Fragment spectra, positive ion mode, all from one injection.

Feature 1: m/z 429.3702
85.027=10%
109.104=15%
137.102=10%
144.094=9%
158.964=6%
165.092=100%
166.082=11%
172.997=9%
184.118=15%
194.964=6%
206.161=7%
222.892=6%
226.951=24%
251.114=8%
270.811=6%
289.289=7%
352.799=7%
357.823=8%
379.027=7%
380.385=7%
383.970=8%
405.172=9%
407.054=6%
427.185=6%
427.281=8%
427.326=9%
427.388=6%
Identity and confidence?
Tentative composition C29H49O2+. A better scan would help confirm this. Estimated probability 0.86. It comes off at 476 s.

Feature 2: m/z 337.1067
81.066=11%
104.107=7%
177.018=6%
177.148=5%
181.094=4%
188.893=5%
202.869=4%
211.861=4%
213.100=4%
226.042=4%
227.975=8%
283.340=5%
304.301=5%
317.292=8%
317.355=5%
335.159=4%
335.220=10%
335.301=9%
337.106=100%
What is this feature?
Tentative composition C18H18NaO5+. A better scan would help confirm this. It comes off at 478 s.

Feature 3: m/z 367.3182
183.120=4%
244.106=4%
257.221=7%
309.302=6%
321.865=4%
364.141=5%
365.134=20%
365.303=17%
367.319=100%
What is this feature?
Tentative composition C23H43O3+. A better scan would help confirm this. It comes off at 480 s.

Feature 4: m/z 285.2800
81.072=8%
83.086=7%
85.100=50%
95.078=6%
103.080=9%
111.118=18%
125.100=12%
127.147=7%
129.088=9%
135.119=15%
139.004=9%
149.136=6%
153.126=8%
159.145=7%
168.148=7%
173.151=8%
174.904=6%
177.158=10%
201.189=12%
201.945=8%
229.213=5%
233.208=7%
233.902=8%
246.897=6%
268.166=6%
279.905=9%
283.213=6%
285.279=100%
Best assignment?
Likely formula C18H36O2 ([M+H]+, ion C18H37O2+). It comes off at 481 s.

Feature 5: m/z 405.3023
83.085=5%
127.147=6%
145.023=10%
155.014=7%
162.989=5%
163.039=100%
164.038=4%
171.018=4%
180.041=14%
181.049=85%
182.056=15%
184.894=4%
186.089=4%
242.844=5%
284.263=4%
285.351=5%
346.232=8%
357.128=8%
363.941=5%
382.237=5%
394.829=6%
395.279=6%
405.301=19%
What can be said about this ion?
Likely formula C25H40O4 ([M+H]+, ion C25H41O4+). Likely class: Cinnamic acids and derivatives. A better scan would help confirm this. Estimated probability 0.82. It comes off at 488 s.
Ranked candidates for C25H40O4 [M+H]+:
  hexadecyl 3-(3,4-dihydroxyphenyl)prop-2-enoate, CCCCCCCCCCCCCCCCOC(=O)C=Cc1ccc(O)c(O)c1, p=37%
  3-[3,4-di(octan-2-yloxy)phenyl]prop-2-enoic acid, CCCCCCC(C)Oc1ccc(C=CC(=O)O)cc1OC(C)CCCCCC, p=3%
  none of these, p=60%

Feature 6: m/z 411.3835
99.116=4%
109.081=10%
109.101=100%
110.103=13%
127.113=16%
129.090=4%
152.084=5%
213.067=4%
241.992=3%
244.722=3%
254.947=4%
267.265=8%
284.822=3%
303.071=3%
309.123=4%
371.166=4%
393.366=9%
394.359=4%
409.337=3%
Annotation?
Likely formula C26H50O3 ([M+H]+, ion C26H51O3+). A better scan would help confirm this. Estimated probability 0.73. It comes off at 494 s.

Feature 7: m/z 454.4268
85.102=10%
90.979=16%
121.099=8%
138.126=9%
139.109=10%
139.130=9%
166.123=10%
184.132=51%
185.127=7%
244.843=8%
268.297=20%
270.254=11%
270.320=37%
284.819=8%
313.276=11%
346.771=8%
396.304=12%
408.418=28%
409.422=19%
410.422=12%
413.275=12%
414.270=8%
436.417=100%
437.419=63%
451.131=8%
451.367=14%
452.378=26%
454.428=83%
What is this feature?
Losses from the precursor: H2O to 436.417. Composition C28H56NO3+; not identified further. It comes off at 494 s.

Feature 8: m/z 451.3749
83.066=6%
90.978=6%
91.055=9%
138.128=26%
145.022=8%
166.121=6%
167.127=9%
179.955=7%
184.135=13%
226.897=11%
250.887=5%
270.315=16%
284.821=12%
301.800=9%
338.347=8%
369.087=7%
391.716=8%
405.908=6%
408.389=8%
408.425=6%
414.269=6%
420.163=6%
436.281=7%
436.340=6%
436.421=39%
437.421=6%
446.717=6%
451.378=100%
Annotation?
Composition C26H52NaO4+; not identified further. Another ion of the same compound would help confirm this. It comes off at 494 s.

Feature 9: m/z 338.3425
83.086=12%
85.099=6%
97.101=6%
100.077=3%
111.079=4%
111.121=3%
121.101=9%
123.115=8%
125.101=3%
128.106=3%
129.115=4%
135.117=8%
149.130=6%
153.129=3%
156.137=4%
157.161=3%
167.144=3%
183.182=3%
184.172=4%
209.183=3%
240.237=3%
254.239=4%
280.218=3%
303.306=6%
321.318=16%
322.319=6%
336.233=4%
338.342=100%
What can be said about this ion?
Losses from the precursor: NH3 to 321.318, H2O + NH3 to 303.306. Likely the lipid FA 22:1 amide (C22H43NO, [M+H]+). It comes off at 495 s.

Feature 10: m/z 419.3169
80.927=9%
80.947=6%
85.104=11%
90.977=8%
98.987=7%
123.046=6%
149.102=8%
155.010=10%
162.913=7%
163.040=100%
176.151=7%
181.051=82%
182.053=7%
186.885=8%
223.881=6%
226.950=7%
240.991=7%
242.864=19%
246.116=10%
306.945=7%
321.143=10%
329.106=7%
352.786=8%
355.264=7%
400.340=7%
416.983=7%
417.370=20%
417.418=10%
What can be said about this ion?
Likely formula C26H42O4 ([M+H]+, ion C26H43O4+). Estimated probability 0.78. It comes off at 498 s.
Ranked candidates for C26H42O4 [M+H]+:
  heptadecyl 3-(3,4-dihydroxyphenyl)prop-2-enoate, CCCCCCCCCCCCCCCCCOC(=O)C=Cc1ccc(O)c(O)c1, p=10%
  COC(=O)c1ccccc1C(=O)OCCCCCCCCCCCCCCC(C)C, p=5%
  none of these, p=85%

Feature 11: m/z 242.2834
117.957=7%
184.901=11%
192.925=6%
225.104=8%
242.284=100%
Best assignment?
Tentative composition C16H36N+. It comes off at 498 s.

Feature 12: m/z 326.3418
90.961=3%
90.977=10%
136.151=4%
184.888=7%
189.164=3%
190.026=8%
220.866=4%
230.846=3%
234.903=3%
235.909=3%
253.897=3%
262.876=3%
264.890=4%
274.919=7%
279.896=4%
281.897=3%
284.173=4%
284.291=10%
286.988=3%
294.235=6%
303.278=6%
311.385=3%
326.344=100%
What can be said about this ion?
Tentative composition C21H44NO+. A better scan would help confirm this. It comes off at 499 s.

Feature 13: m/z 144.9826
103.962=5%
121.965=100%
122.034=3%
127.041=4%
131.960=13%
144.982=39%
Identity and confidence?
Reads as inorganic or metal-containing ion. Estimated probability 0.80. It comes off at 504 s.

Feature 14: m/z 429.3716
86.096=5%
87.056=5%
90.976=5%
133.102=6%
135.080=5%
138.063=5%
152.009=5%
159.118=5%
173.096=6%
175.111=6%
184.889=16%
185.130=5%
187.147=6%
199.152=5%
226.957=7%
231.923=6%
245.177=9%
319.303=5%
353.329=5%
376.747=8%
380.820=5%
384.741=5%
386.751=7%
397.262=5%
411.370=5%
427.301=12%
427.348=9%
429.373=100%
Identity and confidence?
Low-mass fragments fit 159.118 C12H15+, 133.102 C10H13+, 87.056 C3H7N2O+, 86.096 C5H12N+. Commonly read as 86.096 (leucine or isoleucine immonium), though other structures fit. It comes off at 506 s.

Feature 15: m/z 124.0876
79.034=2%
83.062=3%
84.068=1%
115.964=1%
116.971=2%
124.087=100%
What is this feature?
Tentative composition C6H10N3+. A better scan would help confirm this. It comes off at 508 s.

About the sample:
Species: Homo sapiens
MS platform: impact
Preparation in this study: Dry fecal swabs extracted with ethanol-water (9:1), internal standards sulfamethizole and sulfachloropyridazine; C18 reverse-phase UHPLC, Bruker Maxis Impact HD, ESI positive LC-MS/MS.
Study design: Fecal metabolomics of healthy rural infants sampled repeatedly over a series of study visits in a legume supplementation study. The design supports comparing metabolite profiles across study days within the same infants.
Sample metadata: time: day 18; clinical group: healthy; material: feces; extract: ethanol-water (9:1); method: C18 reverse phase, ESI positive, Maxis Impact HD
Project: Malawi Legume Study
